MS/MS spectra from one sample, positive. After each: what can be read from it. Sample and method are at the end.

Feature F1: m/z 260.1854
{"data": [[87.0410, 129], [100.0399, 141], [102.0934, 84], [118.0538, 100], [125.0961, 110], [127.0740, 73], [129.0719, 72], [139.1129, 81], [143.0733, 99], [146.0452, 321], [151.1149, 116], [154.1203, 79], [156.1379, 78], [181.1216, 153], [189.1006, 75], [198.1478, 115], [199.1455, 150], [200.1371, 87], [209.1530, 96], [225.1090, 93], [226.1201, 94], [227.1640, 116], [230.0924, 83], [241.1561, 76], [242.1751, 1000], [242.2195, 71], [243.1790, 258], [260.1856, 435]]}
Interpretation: Best ion formula, uncertain: C13H26NO4+. Observed at 2.9 min.
Peak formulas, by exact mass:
- m/z 100.0399 C4H6NO2+
- m/z 125.0961 C8H13O+
- m/z 146.0452 C5H8NO4+
- m/z 156.1379 C9H18NO+
- m/z 181.1216 C11H17O2+ loss of C2H9NO2
- m/z 198.1478 C11H20NO2+ loss of C2H6O2
- m/z 242.1751 C13H24NO3+ loss of H2O
- m/z 260.1856 precursor

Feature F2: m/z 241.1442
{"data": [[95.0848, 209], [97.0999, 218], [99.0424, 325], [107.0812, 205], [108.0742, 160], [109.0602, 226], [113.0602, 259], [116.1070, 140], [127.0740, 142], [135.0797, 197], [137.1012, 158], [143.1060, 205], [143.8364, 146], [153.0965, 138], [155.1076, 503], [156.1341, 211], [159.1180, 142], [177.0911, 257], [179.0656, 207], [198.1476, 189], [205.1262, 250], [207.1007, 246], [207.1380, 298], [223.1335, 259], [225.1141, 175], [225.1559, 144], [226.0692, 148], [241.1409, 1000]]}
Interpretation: Mass differences fit H2O to 223.1335, C6H10O4 to 95.0848. By mass alone: 155.1076 C9H15O2+, 113.0602 C6H9O2+, 107.0812 C3H11N2O2+, 95.0848 C7H11+. Observed at 2.9 min.

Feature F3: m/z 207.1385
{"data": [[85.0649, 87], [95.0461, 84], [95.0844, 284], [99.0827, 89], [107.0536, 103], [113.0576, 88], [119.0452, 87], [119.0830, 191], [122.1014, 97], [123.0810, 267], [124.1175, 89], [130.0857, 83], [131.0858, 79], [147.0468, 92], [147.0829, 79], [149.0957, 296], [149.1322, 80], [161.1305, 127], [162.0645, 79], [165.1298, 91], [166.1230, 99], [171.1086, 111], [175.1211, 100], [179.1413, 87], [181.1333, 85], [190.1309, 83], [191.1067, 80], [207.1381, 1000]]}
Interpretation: Composition C13H19O2+; not identified further. Observed at 2.9 min.

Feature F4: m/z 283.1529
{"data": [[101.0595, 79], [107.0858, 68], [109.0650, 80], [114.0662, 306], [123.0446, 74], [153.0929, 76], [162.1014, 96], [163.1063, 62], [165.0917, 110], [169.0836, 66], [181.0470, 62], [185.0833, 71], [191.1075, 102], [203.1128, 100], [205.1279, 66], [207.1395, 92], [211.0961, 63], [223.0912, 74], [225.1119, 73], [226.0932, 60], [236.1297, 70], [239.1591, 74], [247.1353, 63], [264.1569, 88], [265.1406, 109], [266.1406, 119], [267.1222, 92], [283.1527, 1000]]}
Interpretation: Best ion formula, uncertain: C15H23O5+. A better scan would help confirm this. Observed at 2.9 min.

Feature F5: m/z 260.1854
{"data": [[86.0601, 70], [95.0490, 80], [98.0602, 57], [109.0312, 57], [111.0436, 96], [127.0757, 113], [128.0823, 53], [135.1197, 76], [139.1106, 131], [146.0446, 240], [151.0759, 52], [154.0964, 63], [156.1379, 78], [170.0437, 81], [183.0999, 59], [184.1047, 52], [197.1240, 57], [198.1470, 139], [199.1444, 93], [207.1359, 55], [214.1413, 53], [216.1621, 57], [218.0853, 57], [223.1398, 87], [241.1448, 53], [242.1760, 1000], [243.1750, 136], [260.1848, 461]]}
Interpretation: Best ion formula, uncertain: C13H26NO4+. Observed at 2.9 min.
Peak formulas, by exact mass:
- m/z 86.0601 C4H8NO+
- m/z 95.0490 C6H7O+
- m/z 98.0602 C5H8NO+
- m/z 111.0436 C6H7O2+
- m/z 127.0757 C7H11O2+
- m/z 146.0446 C5H8NO4+
- m/z 156.1379 C9H18NO+
- m/z 242.1760 C13H24NO3+ loss of H2O
- m/z 260.1848 precursor

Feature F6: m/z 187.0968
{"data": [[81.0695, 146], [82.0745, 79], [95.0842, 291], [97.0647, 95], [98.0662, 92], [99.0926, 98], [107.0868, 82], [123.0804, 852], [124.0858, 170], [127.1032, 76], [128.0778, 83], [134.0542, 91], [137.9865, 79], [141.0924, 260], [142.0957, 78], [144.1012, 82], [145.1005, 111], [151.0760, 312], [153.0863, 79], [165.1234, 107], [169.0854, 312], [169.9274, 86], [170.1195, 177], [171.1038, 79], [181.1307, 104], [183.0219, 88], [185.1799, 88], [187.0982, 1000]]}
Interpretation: Mass differences fit H2O to 169.0854, 2 H2O to 151.0760, CH2O2 + H2O to 123.0804. By mass alone: 145.1005 C11H13+, 81.0695 C6H9+. Observed at 3.0 min.

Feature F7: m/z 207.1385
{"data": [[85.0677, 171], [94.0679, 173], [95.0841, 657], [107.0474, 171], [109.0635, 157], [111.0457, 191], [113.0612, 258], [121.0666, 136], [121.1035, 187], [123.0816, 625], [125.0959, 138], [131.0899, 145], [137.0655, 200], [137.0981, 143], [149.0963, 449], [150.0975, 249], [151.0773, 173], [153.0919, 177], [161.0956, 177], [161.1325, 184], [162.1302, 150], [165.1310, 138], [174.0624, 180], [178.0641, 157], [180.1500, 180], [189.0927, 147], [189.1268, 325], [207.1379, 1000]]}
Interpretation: Composition C13H19O2+; not identified further. A better scan would help confirm this. Observed at 3.0 min.

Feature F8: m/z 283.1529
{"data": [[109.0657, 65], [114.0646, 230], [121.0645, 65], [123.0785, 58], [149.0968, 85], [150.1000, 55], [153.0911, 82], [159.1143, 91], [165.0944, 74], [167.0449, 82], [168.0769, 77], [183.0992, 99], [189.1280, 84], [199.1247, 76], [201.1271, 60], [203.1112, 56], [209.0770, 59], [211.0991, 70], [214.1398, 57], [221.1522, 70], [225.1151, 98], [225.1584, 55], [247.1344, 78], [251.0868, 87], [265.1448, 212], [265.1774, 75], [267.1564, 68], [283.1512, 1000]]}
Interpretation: By mass alone: 149.0968 C10H13O+. Observed at 3.0 min.

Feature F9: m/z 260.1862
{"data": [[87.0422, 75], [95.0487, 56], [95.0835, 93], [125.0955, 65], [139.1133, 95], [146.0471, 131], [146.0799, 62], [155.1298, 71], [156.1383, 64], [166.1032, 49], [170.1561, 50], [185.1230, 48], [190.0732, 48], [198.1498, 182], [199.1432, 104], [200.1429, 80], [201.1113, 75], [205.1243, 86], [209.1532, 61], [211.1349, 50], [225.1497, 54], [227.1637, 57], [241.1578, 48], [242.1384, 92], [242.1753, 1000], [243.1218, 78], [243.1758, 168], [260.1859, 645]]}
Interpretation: Best ion formula, uncertain: C13H26NO4+. Observed at 3.0 min.
Peak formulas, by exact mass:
- m/z 95.0487 C6H7O+
- m/z 125.0955 C8H13O+
- m/z 156.1383 C9H18NO+
- m/z 198.1498 C11H20NO2+ loss of C2H6O2
- m/z 201.1113 C10H17O4+ loss of C3H9N
- m/z 225.1497 C13H21O3+ loss of H2O + NH3
- m/z 242.1753 C13H24NO3+ loss of H2O
- m/z 260.1859 precursor

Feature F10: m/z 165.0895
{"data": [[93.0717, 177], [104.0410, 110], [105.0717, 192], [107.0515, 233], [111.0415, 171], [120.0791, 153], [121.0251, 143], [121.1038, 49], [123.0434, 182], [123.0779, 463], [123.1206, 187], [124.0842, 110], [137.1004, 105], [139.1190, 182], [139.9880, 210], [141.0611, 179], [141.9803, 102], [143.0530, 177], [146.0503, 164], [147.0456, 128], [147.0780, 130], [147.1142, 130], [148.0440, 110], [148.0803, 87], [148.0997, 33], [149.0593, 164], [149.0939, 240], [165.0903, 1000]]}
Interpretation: Mass differences fit H2O to 147.0780, C2H2O to 123.0779, C3H6 to 123.0434. Observed at 3.0 min.

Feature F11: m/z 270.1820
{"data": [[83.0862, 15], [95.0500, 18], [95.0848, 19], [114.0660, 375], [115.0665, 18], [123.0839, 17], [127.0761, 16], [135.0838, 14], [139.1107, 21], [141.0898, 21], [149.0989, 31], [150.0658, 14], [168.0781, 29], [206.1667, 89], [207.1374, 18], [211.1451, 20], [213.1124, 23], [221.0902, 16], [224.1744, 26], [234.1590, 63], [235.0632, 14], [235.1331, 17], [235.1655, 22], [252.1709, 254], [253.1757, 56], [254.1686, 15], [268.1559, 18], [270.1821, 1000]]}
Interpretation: Best ion formula, uncertain: C13H24N3O3+. Observed at 3.0 min.
Peak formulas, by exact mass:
- m/z 95.0500 C6H7O+
- m/z 95.0848 C7H11+
- m/z 114.0660 C4H8N3O+
- m/z 127.0761 C7H11O2+
- m/z 211.1451 C11H19N2O2+ loss of C2H5NO
- m/z 224.1744 C12H22N3O+ loss of CH2O2
- m/z 234.1590 C13H20N3O+ loss of 2 H2O
- m/z 252.1709 C13H22N3O2+ loss of H2O
- m/z 270.1821 precursor

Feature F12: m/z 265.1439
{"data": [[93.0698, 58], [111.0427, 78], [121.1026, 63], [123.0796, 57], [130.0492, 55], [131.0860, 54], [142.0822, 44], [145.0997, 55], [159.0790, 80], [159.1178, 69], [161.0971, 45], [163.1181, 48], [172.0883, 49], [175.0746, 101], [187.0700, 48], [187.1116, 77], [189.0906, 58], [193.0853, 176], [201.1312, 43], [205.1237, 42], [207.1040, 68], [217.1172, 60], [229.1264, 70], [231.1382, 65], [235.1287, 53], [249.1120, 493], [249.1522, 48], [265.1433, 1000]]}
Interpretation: C15H21O4+; most likely C15H20O4 as [M+H]+. No structure assigned. Observed at 3.0 min.
Peak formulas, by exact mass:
- m/z 93.0698 C7H9+
- m/z 123.0796 C8H11O+
- m/z 131.0860 C10H11+
- m/z 159.1178 C12H15+
- m/z 161.0971 C11H13O+
- m/z 175.0746 C11H11O2+ loss of C4H10O2
- m/z 187.1116 C13H15O+ loss of C2H6O3
- m/z 189.0906 C12H13O2+ loss of C3H8O2
- m/z 193.0853 C11H13O3+ loss of C4H8O
- m/z 249.1120 C14H17O4+ loss of CH4
- m/z 265.1433 precursor

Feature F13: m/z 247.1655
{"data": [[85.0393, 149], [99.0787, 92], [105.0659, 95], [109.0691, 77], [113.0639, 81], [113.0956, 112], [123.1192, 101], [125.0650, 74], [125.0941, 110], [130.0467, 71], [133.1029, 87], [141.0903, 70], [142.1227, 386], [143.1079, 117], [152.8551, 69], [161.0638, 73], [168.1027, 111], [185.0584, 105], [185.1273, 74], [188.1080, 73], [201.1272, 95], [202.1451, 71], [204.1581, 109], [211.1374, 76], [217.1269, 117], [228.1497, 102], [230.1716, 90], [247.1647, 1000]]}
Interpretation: By mass alone: 85.0393 C3H5N2O+. Observed at 3.0 min.

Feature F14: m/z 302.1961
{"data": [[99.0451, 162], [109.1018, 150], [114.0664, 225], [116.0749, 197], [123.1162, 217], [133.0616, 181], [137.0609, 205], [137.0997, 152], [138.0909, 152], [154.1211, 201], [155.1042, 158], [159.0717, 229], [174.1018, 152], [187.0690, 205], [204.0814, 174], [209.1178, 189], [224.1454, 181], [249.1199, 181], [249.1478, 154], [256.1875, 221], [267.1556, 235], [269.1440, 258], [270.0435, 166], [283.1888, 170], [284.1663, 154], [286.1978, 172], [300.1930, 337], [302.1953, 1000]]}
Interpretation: Best ion formula, uncertain: C15H28NO5+. Much of the strong signal is not assigned to this ion. Observed at 3.0 min.

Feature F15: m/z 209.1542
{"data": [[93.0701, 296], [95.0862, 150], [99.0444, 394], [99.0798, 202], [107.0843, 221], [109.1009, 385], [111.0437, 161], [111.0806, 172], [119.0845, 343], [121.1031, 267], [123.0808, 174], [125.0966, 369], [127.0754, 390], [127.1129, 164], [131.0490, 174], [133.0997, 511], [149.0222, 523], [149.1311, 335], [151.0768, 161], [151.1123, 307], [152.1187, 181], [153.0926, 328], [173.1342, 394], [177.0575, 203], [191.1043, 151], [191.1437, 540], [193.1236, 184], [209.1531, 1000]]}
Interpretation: C13H21O2+; most likely C13H20O2 as [M+H]+. No structure assigned. Observed at 3.0 min.

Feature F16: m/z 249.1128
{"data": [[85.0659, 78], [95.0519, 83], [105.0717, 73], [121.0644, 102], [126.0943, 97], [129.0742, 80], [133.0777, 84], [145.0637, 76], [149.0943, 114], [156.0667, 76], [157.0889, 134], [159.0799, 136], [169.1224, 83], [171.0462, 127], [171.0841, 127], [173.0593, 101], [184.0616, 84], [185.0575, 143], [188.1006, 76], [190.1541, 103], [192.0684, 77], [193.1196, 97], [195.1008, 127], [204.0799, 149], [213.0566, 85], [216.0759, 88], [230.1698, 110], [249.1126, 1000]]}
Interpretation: Composition C14H17O4+; not identified further. Observed at 3.0 min.

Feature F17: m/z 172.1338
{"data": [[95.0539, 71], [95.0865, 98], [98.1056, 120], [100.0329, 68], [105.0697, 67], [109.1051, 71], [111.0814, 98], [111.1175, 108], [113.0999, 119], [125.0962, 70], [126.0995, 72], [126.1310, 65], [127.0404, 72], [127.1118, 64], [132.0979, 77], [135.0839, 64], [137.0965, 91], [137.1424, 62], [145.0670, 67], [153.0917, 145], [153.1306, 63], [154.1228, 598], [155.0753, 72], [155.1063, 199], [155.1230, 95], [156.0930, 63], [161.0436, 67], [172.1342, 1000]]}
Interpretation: Tentatively gabapentin, NCC1(CC(=O)O)CCCCC1 (C9H17NO2, [M+H]+). Observed at 3.0 min.

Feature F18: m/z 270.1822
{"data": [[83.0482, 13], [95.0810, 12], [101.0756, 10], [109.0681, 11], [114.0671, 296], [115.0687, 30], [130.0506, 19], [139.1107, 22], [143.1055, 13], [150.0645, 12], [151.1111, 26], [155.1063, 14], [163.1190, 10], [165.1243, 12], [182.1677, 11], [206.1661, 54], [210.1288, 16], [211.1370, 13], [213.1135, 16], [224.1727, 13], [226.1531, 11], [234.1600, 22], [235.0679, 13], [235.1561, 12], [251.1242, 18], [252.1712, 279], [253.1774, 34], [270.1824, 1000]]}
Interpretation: Best ion formula, uncertain: C13H24N3O3+. Observed at 3.1 min.
Peak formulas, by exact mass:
- m/z 114.0671 C4H8N3O+
- m/z 130.0506 C5H8NO3+
- m/z 151.1111 C10H15O+
- m/z 155.1063 C9H15O2+
- m/z 165.1243 C6H17N2O3+
- m/z 206.1661 C12H20N3+ loss of CH2O2 + H2O
- m/z 234.1600 C13H20N3O+ loss of 2 H2O
- m/z 252.1712 C13H22N3O2+ loss of H2O
- m/z 270.1824 precursor

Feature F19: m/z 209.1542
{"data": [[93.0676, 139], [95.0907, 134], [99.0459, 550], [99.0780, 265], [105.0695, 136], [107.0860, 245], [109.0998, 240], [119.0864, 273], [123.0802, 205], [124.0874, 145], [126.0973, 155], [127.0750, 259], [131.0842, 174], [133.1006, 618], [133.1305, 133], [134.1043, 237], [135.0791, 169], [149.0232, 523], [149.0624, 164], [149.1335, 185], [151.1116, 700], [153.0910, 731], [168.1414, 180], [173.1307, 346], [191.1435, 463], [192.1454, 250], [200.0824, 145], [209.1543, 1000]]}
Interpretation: Composition C13H21O2+; not identified further. Observed at 3.1 min.

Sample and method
Listed for the study as a whole: Homo sapiens, environmental samples
Mass spectrometer: maXis
Preparation in this study: Swab samples extracted and analysed by LC-MS/MS on a maXis QTOF instrument; samples run in 96-well plates.
Material: house floor surface
Study: Amazon skin and environmental samples
